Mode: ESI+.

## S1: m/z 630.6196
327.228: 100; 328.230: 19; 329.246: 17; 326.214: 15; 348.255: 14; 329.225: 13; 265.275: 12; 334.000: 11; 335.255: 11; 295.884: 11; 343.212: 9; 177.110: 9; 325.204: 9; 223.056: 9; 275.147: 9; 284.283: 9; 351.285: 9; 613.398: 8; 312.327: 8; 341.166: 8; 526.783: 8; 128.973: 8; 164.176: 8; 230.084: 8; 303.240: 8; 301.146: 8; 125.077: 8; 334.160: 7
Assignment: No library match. Formula candidates: C42H80NO2+, score 0.55. Elutes at 407 s.

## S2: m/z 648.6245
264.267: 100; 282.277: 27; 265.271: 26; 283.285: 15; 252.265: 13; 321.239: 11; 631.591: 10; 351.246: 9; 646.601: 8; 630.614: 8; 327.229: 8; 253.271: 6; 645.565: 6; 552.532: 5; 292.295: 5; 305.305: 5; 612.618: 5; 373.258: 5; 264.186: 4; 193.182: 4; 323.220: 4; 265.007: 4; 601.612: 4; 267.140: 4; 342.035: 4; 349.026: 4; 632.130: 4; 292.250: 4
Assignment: C42H82NO3+; most likely C42H81NO3 as [M+H]+. No structure assigned. Class: Sphingolipids. Elutes at 414 s.
Annotated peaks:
m/z 630.614 C42H80NO2+ loss of H2O
m/z 552.532 C35H70NO3+ loss of C7H12
m/z 321.239 C20H33O3+
m/z 282.277 C18H36NO+
m/z 264.267 C18H34N+

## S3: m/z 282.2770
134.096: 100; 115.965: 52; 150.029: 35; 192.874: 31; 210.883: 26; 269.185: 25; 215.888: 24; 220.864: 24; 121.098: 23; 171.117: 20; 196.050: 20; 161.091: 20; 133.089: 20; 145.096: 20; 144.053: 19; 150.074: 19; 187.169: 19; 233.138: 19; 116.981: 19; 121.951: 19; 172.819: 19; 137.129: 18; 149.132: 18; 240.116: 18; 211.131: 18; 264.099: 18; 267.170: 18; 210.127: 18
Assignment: Ion formula probably C18H36NO+. May be an in-source fragment. Much of the strong signal is not assigned to this ion. Elutes at 421 s.

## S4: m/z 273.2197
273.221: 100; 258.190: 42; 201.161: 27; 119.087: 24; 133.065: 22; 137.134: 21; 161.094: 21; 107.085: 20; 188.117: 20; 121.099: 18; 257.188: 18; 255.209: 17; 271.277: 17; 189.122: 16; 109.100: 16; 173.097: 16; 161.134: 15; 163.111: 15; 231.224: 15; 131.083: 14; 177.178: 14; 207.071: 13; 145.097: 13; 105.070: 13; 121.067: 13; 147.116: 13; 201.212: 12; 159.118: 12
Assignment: Ion formula probably C19H29O+. This scan alone may not settle the call. Much of the strong signal is not assigned to this ion. Elutes at 900 s.

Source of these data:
Species: Homo sapiens
Instrument: maXis
Study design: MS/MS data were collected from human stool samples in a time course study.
Run details: material: stool; method: maXis instrument, MS/MS
Study: Human Stool Study from Human Stool
Repository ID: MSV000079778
